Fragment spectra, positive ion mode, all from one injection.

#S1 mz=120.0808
56.050 ; intensité 44 "C3H6N+ (C5H4 lost)"
57.034 ; intensité 3
60.045 ; intensité 6
74.060 ; intensité 65
84.044 ; intensité 3
91.054 ; intensité 4 "C7H7+ (CH3N lost)"
93.070 ; intensité 11 "C7H9+ (HCN lost)"
102.055 ; intensité 17
103.054 ; intensité 46 "C8H7+ (NH3 lost)"
120.081 ; intensité 100 "C8H10N+ precursor"
Annotation: Composition C8H10N+; not identified further. Possibly formed in the source. (p = 1.00). tR 150 s.

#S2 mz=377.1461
56.050 ; intensité 7 "C3H6N+"
57.034 ; intensité 8 "C3H5O+"
69.034 ; intensité 14 "C4H5O+"
69.070 ; intensité 5 "C5H9+"
70.065 ; intensité 58 "C4H8N+"
72.081 ; intensité 25 "C4H10N+"
74.060 ; intensité 5 "C3H8NO+"
84.044 ; intensité 8 "C4H6NO+"
84.081 ; intensité 20 "C5H10N+"
86.096 ; intensité 57 "C5H12N+"
99.044 ; intensité 5 "C5H7O2+"
104.053 ; intensité 5
110.071 ; intensité 13 "C5H8N3+"
120.081 ; intensité 33 "C8H10N+"
129.102 ; intensité 11 "C6H13N2O+"
143.118 ; intensité 8 "C7H15N2O+"
172.087 ; intensité 25 "C10H10N3+"
198.066 ; intensité 6 "C11H8N3O+ (C6H13NO5 lost)"
216.077 ; intensité 14 "C11H10N3O2+ (C6H11NO4 lost)"
243.088 ; intensité 65 "C12H11N4O2+ (C5H10O4 lost)"
323.197 ; intensité 9
377.145 ; intensité 100 "C17H21N4O6+ precursor"
Annotation: Likely Riboflavin, Cc1cc2nc3c(=O)[nH]c(=O)nc-3n(CC(O)C(O)C(O)CO)c2cc1C (C17H20N4O6, [M+H]+). (p = 0.87). tR 135 s.
Possible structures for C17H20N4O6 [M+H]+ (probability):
  Riboflavin, Cc1cc2nc3c(=O)[nH]c(=O)nc-3n(CC(O)C(O)C(O)CO)c2cc1C, p=0.87
  other, p=0.13

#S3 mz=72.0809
53.039 ; intensité 4
55.055 ; intensité 89 "C4H7+ (NH3 lost)"
56.050 ; intensité 4 "C3H6N+ (CH4 lost)"
57.058 ; intensité 24
72.081 ; intensité 100 "C4H10N+ precursor"
Annotation: Composition C4H10N+; not identified further. (p = 1.00). tR 132 s.

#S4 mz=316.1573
56.050 ; intensité 9 "C3H6N+"
58.995 ; intensité 9 "C2H3S+"
67.054 ; intensité 15 "C5H7+"
70.065 ; intensité 11 "C4H8N+"
79.054 ; intensité 14 "C6H7+"
81.070 ; intensité 18 "C6H9+"
82.065 ; intensité 9 "C5H8N+"
86.006 ; intensité 21 "C3H4NS+"
86.096 ; intensité 26 "C5H12N+"
91.054 ; intensité 13 "C7H7+"
93.070 ; intensité 15 "C7H9+"
95.086 ; intensité 8 "C7H11+"
97.011 ; intensité 8 "C5H5S+"
99.026 ; intensité 8 "C5H7S+"
132.012 ; intensité 26 "C4H6NO2S+ (C11H20O2 lost)"
133.101 ; intensité 10 "C10H13+ (C5H13NO4S lost)"
177.127 ; intensité 8 "C12H17O+ (C3H9NO3S lost)"
179.034 ; intensité 11
256.118 ; intensité 14
270.153 ; intensité 13 "C14H24NO2S+ (CH2O2 lost)"
298.147 ; intensité 21 "C15H24NO3S+ (H2O lost)"
316.158 ; intensité 100 "C15H26NO4S+ precursor"
Annotation: C15H26NO4S+; most likely C15H25NO4S as [M+H]+. No structure assigned. Likely class: Carboxylic acids and derivatives. (p = 0.76). tR 150 s.
Possible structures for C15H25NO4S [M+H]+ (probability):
  O=C(O)CCCCCCC=CCCC1NC(C(=O)O)CS1 (in silico), p=0.13
  other, p=0.87

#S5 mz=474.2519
58.995 ; intensité 15 "C2H3S+"
71.086 ; intensité 17 "C5H11+"
76.022 ; intensité 8 "C2H6NS+"
81.070 ; intensité 11 "C6H9+"
85.011 ; intensité 18 "C4H5S+"
86.006 ; intensité 36 "C3H4NS+"
88.022 ; intensité 13 "C3H6NS+"
91.054 ; intensité 12 "C7H7+"
93.070 ; intensité 8 "C7H9+"
99.080 ; intensité 8 "C6H11O+"
102.037 ; intensité 19 "C4H8NS+"
105.070 ; intensité 9 "C8H9+"
131.016 ; intensité 20 "C5H7O2S+"
131.086 ; intensité 8 "C10H11+"
132.011 ; intensité 100 "C4H6NO2S+"
148.043 ; intensité 74 "C5H10NO2S+"
176.038 ; intensité 12 "C6H10NO3S+"
263.201 ; intensité 8 "C17H27O2+"
289.216 ; intensité 8 "C19H29O2+ (C4H11NO5S lost)"
291.196 ; intensité 11 "C18H27O3+ (C5H13NO4S lost)"
438.231 ; intensité 29 "C23H36NO5S+ (2 H2O lost)"
456.241 ; intensité 22 "C23H38NO6S+ (H2O lost)"
Annotation: C23H40NO7S+; most likely C23H39NO7S as [M+H]+. No structure assigned. Likely class: Carboxylic acids and derivatives. (p = 0.86). tR 149 s.

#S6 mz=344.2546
70.065 ; intensité 15 "C4H8N+"
72.081 ; intensité 61 "C4H10N+"
84.081 ; intensité 5 "C5H10N+"
86.096 ; intensité 100 "C5H12N+"
185.165 ; intensité 48 "C10H21N2O+ (C7H13NO3 lost)"
213.160 ; intensité 30 "C11H21N2O2+ (C6H13NO2 lost)"
245.186 ; intensité 4 "C12H25N2O3+ (C5H9NO lost)"
Annotation: Tentatively Val-Leu-Ile, CCC(C)C(NC(=O)C(CC(C)C)NC(=O)C(N)C(C)C)C(=O)O or a related isomer (C17H33N3O4, [M+H]+). (p = 0.52). tR 141 s.
Possible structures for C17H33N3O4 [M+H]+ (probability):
  Val-Ile-Ile, CCC(C)C(NC(=O)C(NC(=O)C(N)C(C)C)C(C)CC)C(=O)O, p=0.06
  Val-Ile-Leu, CCC(C)C(NC(=O)C(N)C(C)C)C(=O)NC(CC(C)C)C(=O)O, p=0.04
  Val-Leu-Ile, CCC(C)C(NC(=O)C(CC(C)C)NC(=O)C(N)C(C)C)C(=O)O, p=0.03
  other, p=0.87

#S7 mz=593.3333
136.076 ; intensité 11 "C8H10NO+"
164.071 ; intensité 12 "C9H10NO2+"
180.102 ; intensité 4 "C10H14NO2+"
211.123 ; intensité 14 "C14H15N2+"
212.131 ; intensité 9
225.139 ; intensité 11 "C15H17N2+"
269.129 ; intensité 4 "C16H17N2O2+"
270.137 ; intensité 7
271.144 ; intensité 10 "C16H19N2O2+"
283.144 ; intensité 6 "C17H19N2O2+"
285.160 ; intensité 39 "C17H21N2O2+"
343.165 ; intensité 51 "C19H23N2O4+"
344.173 ; intensité 100 "C19H24N2O4+•"
468.249 ; intensité 9 "C26H34N3O5+ (C7H11NO lost)"
469.257 ; intensité 7
593.333 ; intensité 52 "C33H45N4O6+ precursor"
Annotation: C33H45N4O6+; most likely C33H44N4O6 as [M+H]+. No structure assigned. (p = 0.74). tR 147 s.
Possible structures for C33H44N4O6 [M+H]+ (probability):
  CCC1=C(C)C(CC2=NC(=Cc3[nH]c(CC4NC(=O)C(C)C4CC)c(C)c3CCC(=O)O)C(CCC(=O)O)=C2C)NC1=O (in silico), p=0.17
  other, p=0.83

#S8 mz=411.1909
70.065 ; intensité 4 "C4H8N+"
72.081 ; intensité 6 "C4H10N+"
89.039 ; intensité 4 "C7H5+"
91.054 ; intensité 4 "C7H7+ benzyl/tropylium"
117.034 ; intensité 17 "C8H5O+"
119.049 ; intensité 11 "C8H7O+"
145.028 ; intensité 51 "C9H5O2+"
147.044 ; intensité 51 "C9H7O2+ coumaroyl acylium"
149.060 ; intensité 6 "C9H9O2+"
177.055 ; intensité 100 "C10H9O3+ feruloyl acylium"
218.118 ; intensité 5 "C13H16NO2+ (C10H11NO3 lost)"
235.145 ; intensité 28 "C13H19N2O2+ (C10H8O3 lost)"
265.155 ; intensité 26 "C14H21N2O3+ (C9H6O2 lost)"
411.191 ; intensité 8 "C23H27N2O5+ precursor"
Annotation: Likely COc1cc(C=CC(=O)NCCCCNC(=O)C=Cc2ccc(O)cc2)ccc1O (C23H26N2O5, [M+H]+). (p = 0.73). tR 148 s.
Possible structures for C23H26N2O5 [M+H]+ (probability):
  COc1cc(C=CC(=O)NCCCCNC(=O)C=Cc2ccc(O)cc2)ccc1O, p=0.73
  Coumaroyl feruloylputrescine, COc1cc(C=CC(=O)N(CCCCN)C(=O)C=Cc2ccc(O)cc2)ccc1O, p=0.04
  other, p=0.23

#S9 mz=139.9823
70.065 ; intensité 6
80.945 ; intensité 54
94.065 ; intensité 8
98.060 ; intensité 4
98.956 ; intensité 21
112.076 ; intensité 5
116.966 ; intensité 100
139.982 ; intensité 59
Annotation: Likely inorganic or metal-containing ion. (p = 0.80). tR 122 s.

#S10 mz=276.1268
56.050 ; intensité 12 "C3H6N+"
58.995 ; intensité 15 "C2H3S+"
67.054 ; intensité 11 "C5H7+"
69.070 ; intensité 6 "C5H9+"
76.022 ; intensité 8 "C2H6NS+"
86.006 ; intensité 15 "C3H4NS+ (C9H18O4 lost)"
86.990 ; intensité 7 "C3H3OS+ (C9H19NO3 lost)"
91.054 ; intensité 8 "C7H7+ (C5H15NO4S lost)"
93.070 ; intensité 16 "C7H9+ (C5H13NO4S lost)"
95.086 ; intensité 6 "C7H11+ (C5H11NO4S lost)"
97.011 ; intensité 15 "C5H5S+ (C7H17NO4 lost)"
107.086 ; intensité 5 "C8H11+ (C4H11NO4S lost)"
109.101 ; intensité 11 "C8H13+ (C4H9NO4S lost)"
132.011 ; intensité 14 "C4H6NO2S+ (C8H16O2 lost)"
154.123 ; intensité 15 "C9H16NO+ (C3H6O3S lost)"
172.133 ; intensité 7 "C9H18NO2+ (C3H4O2S lost)"
195.084 ; intensité 6 "C11H15OS+ (CH7NO3 lost)"
212.110 ; intensité 21 "C11H18NOS+ (CH2O2 + H2O lost)"
230.121 ; intensité 14 "C11H20NO2S+ (CH2O2 lost)"
258.116 ; intensité 15 "C12H20NO3S+ (H2O lost)"
259.100 ; intensité 8 "C12H19O4S+ (NH3 lost)"
276.126 ; intensité 100 "C12H22NO4S+ precursor"
Annotation: [M+H]+ of C12H21NO4S; best candidate, uncertain: 2-(7-carboxyheptyl)-1,3-thiazolidine-4-carboxylic acid, O=C(O)CCCCCCCC1NC(C(=O)O)CS1. (p = 0.68). tR 138 s.
Possible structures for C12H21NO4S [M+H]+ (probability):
  2-(7-carboxyheptyl)-1,3-thiazolidine-4-carboxylic acid, O=C(O)CCCCCCCC1NC(C(=O)O)CS1, p=0.68
  other, p=0.32

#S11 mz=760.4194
74.060 ; intensité 20 "C3H8NO+"
83.060 ; intensité 15 "C4H7N2+"
84.044 ; intensité 84 "C4H6NO+"
84.081 ; intensité 57 "C5H10N+"
86.096 ; intensité 26 "C5H12N+"
100.076 ; intensité 22 "C5H10NO+"
101.071 ; intensité 34 "C4H9N2O+"
102.055 ; intensité 29 "C4H8NO2+"
110.060 ; intensité 12 "C6H8NO+"
129.066 ; intensité 36 "C5H9N2O2+"
129.102 ; intensité 26 "C6H13N2O+"
130.086 ; intensité 23 "C6H12NO2+"
145.097 ; intensité 32 "C6H13N2O2+"
147.113 ; intensité 15 "C6H15N2O2+"
155.081 ; intensité 100 "C7H11N2O2+"
173.092 ; intensité 40 "C7H13N2O3+"
196.145 ; intensité 13 "C10H18N3O+"
197.129 ; intensité 11 "C10H17N2O2+"
201.087 ; intensité 30 "C8H13N2O4+"
226.119 ; intensité 38 "C10H16N3O3+"
240.098 ; intensité 16 "C10H14N3O4+"
760.419 ; intensité 24 "C32H58N9O12+ precursor"
Annotation: Best ion formula, uncertain: C32H58N9O12+. (p = 0.83). tR 122 s.

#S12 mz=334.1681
67.054 ; intensité 36 "C5H7+"
70.065 ; intensité 28 "C4H8N+"
71.049 ; intensité 27 "C4H7O+"
79.054 ; intensité 29 "C6H7+"
81.070 ; intensité 46 "C6H9+"
93.070 ; intensité 30 "C7H9+"
95.086 ; intensité 100 "C7H11+"
107.086 ; intensité 23 "C8H11+"
121.029 ; intensité 29 "C7H5O2+"
122.027 ; intensité 74 "C3H8NO2S+"
123.080 ; intensité 41 "C8H11O+"
132.011 ; intensité 23 "C4H6NO2S+"
135.117 ; intensité 36 "C10H15+ (C5H13NO5S lost)"
146.060 ; intensité 25 "C9H8NO+ (C6H20O4S lost)"
181.123 ; intensité 37 "C11H17O2+ (C4H11NO3S lost)"
187.133 ; intensité 45 "C10H19O3+ (C5H9NO2S lost)"
188.071 ; intensité 56
213.094 ; intensité 27 "C11H17O2S+ (C4H11NO3 lost)"
213.148 ; intensité 28 "C12H21O3+ (C3H7NO2S lost)"
245.121 ; intensité 29 "C12H21O3S+ (C3H7NO2 lost)"
274.092 ; intensité 43
334.170 ; intensité 58 "C15H28NO5S+ precursor"
Annotation: C15H28NO5S+; most likely C15H27NO5S as [M+H]+. No structure assigned. Likely class: Carboxylic acids and derivatives. A better scan would help confirm this. (p = 0.83). tR 147 s.

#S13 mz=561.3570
70.065 ; intensité 88 "C4H8N+"
72.081 ; intensité 32 "C4H10N+"
81.070 ; intensité 17 "C6H9+"
84.045 ; intensité 20 "C4H6NO+"
84.081 ; intensité 21 "C5H10N+"
86.096 ; intensité 80 "C5H12N+"
93.070 ; intensité 10 "C7H9+"
95.085 ; intensité 11 "C7H11+"
109.101 ; intensité 10 "C8H13+"
110.071 ; intensité 12
119.086 ; intensité 11 "C9H11+"
120.081 ; intensité 33 "C8H10N+"
126.022 ; intensité 86 "C2H8NO3S+"
129.102 ; intensité 13 "C6H13N2O+"
136.076 ; intensité 12 "C8H10NO+"
159.117 ; intensité 16 "C12H15+"
161.133 ; intensité 13 "C12H17+"
192.102 ; intensité 10 "C11H14NO2+"
337.251 ; intensité 16 "C16H37N2O3S+"
462.268 ; intensité 52 "C26H40NO4S+ (C2H13NO3 lost)"
480.278 ; intensité 100 "C26H42NO5S+ (C2H11NO2 lost)"
561.359 ; intensité 25 "C28H53N2O7S+ precursor"
Annotation: Best ion formula, uncertain: C28H53N2O7S+. (p = 0.55). tR 150 s.

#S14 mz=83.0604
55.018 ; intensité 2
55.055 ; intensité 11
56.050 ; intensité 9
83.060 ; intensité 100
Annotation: C4H7N2+; most likely C4H6N2 as [M+H]+. No structure assigned. tR 149 s.

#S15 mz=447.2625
70.065 ; intensité 60 "C4H8N+"
72.081 ; intensité 31 "C4H10N+"
74.060 ; intensité 4 "C3H8NO+"
84.044 ; intensité 6 "C4H6NO+"
84.081 ; intensité 8 "C5H10N+"
86.096 ; intensité 100 "C5H12N+"
110.071 ; intensité 6 "C5H8N3+"
120.081 ; intensité 10 "C8H10N+"
129.102 ; intensité 5 "C6H13N2O+"
132.102 ; intensité 5 "C6H14NO2+"
175.090 ; intensité 5 "C7H15N2OS+"
189.106 ; intensité 4 "C8H17N2OS+"
203.085 ; intensité 6
245.186 ; intensité 15 "C12H25N2O3+"
263.139 ; intensité 23
316.171 ; intensité 5
Annotation: Best ion formula, uncertain: C20H39N4O5S+. (p = 0.63). tR 144 s.

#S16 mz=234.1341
57.070 ; intensité 4 "C4H9+ (C6H11NO5 lost)"
72.044 ; intensité 7 "C3H6NO+ (C7H14O4 lost)"
85.065 ; intensité 6 "C5H9O+ (C5H11NO4 lost)"
86.096 ; intensité 5 "C5H12N+ (C5H8O5 lost)"
87.044 ; intensité 6 "C4H7O2+ (C6H13NO3 lost)"
88.039 ; intensité 10 "C3H6NO2+ (C7H14O3 lost)"
104.071 ; intensité 100 "C4H10NO2+ (C6H10O3 lost)"
124.076 ; intensité 7 "C7H10NO+ (C3H10O4 lost)"
130.050 ; intensité 5 "C5H8NO3+ (C5H12O2 lost)"
184.097 ; intensité 6 "C9H14NO3+ (CH6O2 lost)"
202.108 ; intensité 11 "C9H16NO4+ (CH4O lost)"
216.123 ; intensité 12 "C10H18NO4+ (H2O lost)"
234.133 ; intensité 22 "C10H20NO5+ precursor"
Annotation: [M+H]+ of C10H19NO5; best candidate, uncertain: Methyl pantothenate, COC(=O)CCNC(=O)C(O)C(C)(C)CO. Likely class: Carboxylic acids and derivatives. (p = 0.64). tR 133 s.
Possible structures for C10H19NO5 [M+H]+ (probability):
  Methyl pantothenate, COC(=O)CCNC(=O)C(O)C(C)(C)CO, p=0.64
  other, p=0.36

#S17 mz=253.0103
58.995 ; intensité 5 "C2H3S+ (C8H6N2O2S lost)"
120.081 ; intensité 5
164.017 ; intensité 5 "C8H6NOS+ (C2H3NOS lost)"
177.012 ; intensité 100 "C8H5N2OS+ (C2H4OS lost)"
207.989 ; intensité 15 "C9H6NOS2+ (CH3NO lost)"
225.015 ; intensité 11 "C9H9N2OS2+ (CO lost)"
235.983 ; intensité 11 "C10H6NO2S2+ (NH3 lost)"
253.010 ; intensité 57 "C10H9N2O2S2+ precursor"
Annotation: [M+H]+ of C10H8N2O2S2; best candidate, uncertain: Oc1ccc2nc(C3=NC(O)CS3)sc2c1. (p = 0.62). tR 144 s.
Possible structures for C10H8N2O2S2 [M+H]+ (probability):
  Oc1ccc2nc(C3=NC(O)CS3)sc2c1, p=0.62
  Oc1cccc2sc(C3=NC(O)CS3)nc12 (in silico), p=0.03
  other, p=0.35

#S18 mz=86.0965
53.003 ; intensité 3
56.050 ; intensité 2 "C3H6N+ (C2H6 lost)"
57.058 ; intensité 6
58.065 ; intensité 3 "C3H8N+ (C2H4 lost)"
69.034 ; intensité 8
69.070 ; intensité 26 "C5H9+ (NH3 lost)"
86.096 ; intensité 100 "C5H12N+ precursor"
Annotation: C5H12N+; most likely C5H11N as [M+H]+. No structure assigned. (p = 0.80). tR 139 s.
Possible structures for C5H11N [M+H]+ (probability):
  pentan-2-imine, CCCC(C)=N, p=0.05
  Piperidine, C1CCNCC1, p=0.05
  other, p=0.90

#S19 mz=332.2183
60.045 ; intensité 18 "C2H6NO+"
70.065 ; intensité 5 "C4H8N+"
72.081 ; intensité 9 "C4H10N+"
86.096 ; intensité 85 "C5H12N+"
87.055 ; intensité 14 "C3H7N2O+"
128.107 ; intensité 10 "C7H14NO+"
132.102 ; intensité 8 "C6H14NO2+"
173.129 ; intensité 100 "C8H17N2O2+ (C7H13NO3 lost)"
201.123 ; intensité 38 "C9H17N2O3+ (C6H13NO2 lost)"
Annotation: Tentatively Ser-Ile-Leu, CCC(C)C(NC(=O)C(N)CO)C(=O)NC(CC(C)C)C(=O)O or a related isomer (C15H29N3O5, [M+H]+). (p = 0.51). tR 138 s.
Possible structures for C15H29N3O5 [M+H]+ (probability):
  Ser-Ile-Ile, CCC(C)C(NC(=O)C(NC(=O)C(N)CO)C(C)CC)C(=O)O, p=0.16
  Ser-Ile-Leu, CCC(C)C(NC(=O)C(N)CO)C(=O)NC(CC(C)C)C(=O)O, p=0.10
  Ser-Leu-Leu, CC(C)CC(NC(=O)C(CC(C)C)NC(=O)C(N)CO)C(=O)O, p=0.04
  Ser-Leu-Ile, CCC(C)C(NC(=O)C(CC(C)C)NC(=O)C(N)CO)C(=O)O, p=0.04
  other, p=0.66

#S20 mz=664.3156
56.050 ; intensité 13 "C3H6N+"
61.011 ; intensité 7 "C2H5S+"
69.070 ; intensité 8 "C5H9+"
70.029 ; intensité 6 "C3H4NO+"
70.065 ; intensité 7 "C4H8N+"
72.081 ; intensité 27 "C4H10N+"
86.096 ; intensité 100 "C5H12N+"
87.055 ; intensité 14 "C3H7N2O+"
104.053 ; intensité 21 "C4H10NS+"
127.087 ; intensité 6 "C6H11N2O+"
141.102 ; intensité 9 "C7H13N2O+"
143.118 ; intensité 16 "C7H15N2O+"
158.100 ; intensité 6 "C8H16NS+"
169.097 ; intensité 6 "C8H13N2O2+"
186.124 ; intensité 20 "C8H16N3O2+"
189.069 ; intensité 13
214.119 ; intensité 13 "C9H16N3O3+"
243.116 ; intensité 5
416.196 ; intensité 9 "C17H30N5O5S+"
487.270 ; intensité 6 "C21H39N6O5S+ (C6H11NO3S lost)"
498.238 ; intensité 6 "C22H36N5O6S+ (C5H14N2O2S lost)"
515.265 ; intensité 12 "C22H39N6O6S+ (C5H11NO2S lost)"
Annotation: C27H50N7O8S2+; most likely C27H49N7O8S2 as [M+H]+. No structure assigned. (p = 0.89). tR 140 s.
Possible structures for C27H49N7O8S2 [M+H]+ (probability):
  CCC(C)C(NC(=O)CNC(=O)C(N)CCSC)C(=O)NC(CC(N)=O)C(=O)NC(C(=O)NC(CCSC)C(=O)O)C(C)C (in silico), p=0.12
  other, p=0.88

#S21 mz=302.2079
69.070 ; intensité 6 "C5H9+"
72.081 ; intensité 6 "C4H10N+"
75.055 ; intensité 12 "C2H7N2O+"
86.096 ; intensité 100 "C5H12N+"
132.102 ; intensité 12 "C6H14NO2+ (C8H14N2O2 lost)"
143.118 ; intensité 79 "C7H15N2O+ (C7H13NO3 lost)"
171.113 ; intensité 24 "C8H15N2O2+ (C6H13NO2 lost)"
Annotation: Tentatively Gly-Leu-Ile, CCC(C)C(NC(=O)C(CC(C)C)NC(=O)CN)C(=O)O or a related isomer (C14H27N3O4, [M+H]+). (p = 0.50). tR 138 s.
Possible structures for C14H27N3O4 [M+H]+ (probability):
  Gly-Ile-Ile, CCC(C)C(NC(=O)C(NC(=O)CN)C(C)CC)C(=O)O, p=0.17
  Gly-Leu-Ile, CCC(C)C(NC(=O)C(CC(C)C)NC(=O)CN)C(=O)O, p=0.05
  Gly-Ile-Leu, CCC(C)C(NC(=O)CN)C(=O)NC(CC(C)C)C(=O)O, p=0.04
  other, p=0.74

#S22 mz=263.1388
56.050 ; intensité 4 "C3H6N+"
67.054 ; intensité 5 "C5H7+ (C9H12N2O3 lost)"
70.065 ; intensité 22 "C4H8N+ (C10H11NO3 lost)"
79.054 ; intensité 6 "C6H7+ (C8H12N2O3 lost)"
81.070 ; intensité 7 "C6H9+ (C8H10N2O3 lost)"
83.086 ; intensité 4 "C6H11+ (C8H8N2O3 lost)"
84.089 ; intensité 5
86.096 ; intensité 16 "C5H12N+ (C9H7NO3 lost)"
91.054 ; intensité 5 "C7H7+ (C7H12N2O3 lost)"
93.070 ; intensité 6 "C7H9+ (C7H10N2O3 lost)"
95.086 ; intensité 5 "C7H11+ (C7H8N2O3 lost)"
104.053 ; intensité 6
105.070 ; intensité 6 "C8H9+ (C6H10N2O3 lost)"
110.097 ; intensité 15 "C7H12N+ (C7H7NO3 lost)"
119.086 ; intensité 4 "C9H11+ (C5H8N2O3 lost)"
121.101 ; intensité 5 "C9H13+ (C5H6N2O3 lost)"
149.096 ; intensité 27 "C10H13O+ (C4H6N2O2 lost)"
161.108 ; intensité 5 "C10H13N2+ (C4H6O3 lost)"
189.103 ; intensité 4 "C11H13N2O+ (C3H6O2 lost)"
221.129 ; intensité 65 "C12H17N2O2+ (C2H2O lost)"
245.158 ; intensité 4
263.139 ; intensité 100 "C14H19N2O3+ precursor"
Annotation: C14H19N2O3+; most likely C14H18N2O3 as [M+H]+. No structure assigned. (p = 0.76). tR 150 s.

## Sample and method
Organism or sample type: Mus musculus
Mass spectrometer: Q Exactive
Health: Chagas disease
Time: 89 days post infection
Setting: ileum
Distance from anus: 15 cm
Treatment: Trypanosoma cruzi infection
Material: small intestine tissue
Method: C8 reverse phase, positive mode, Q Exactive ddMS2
Study: Mice GIMap Small-Intestine Positive
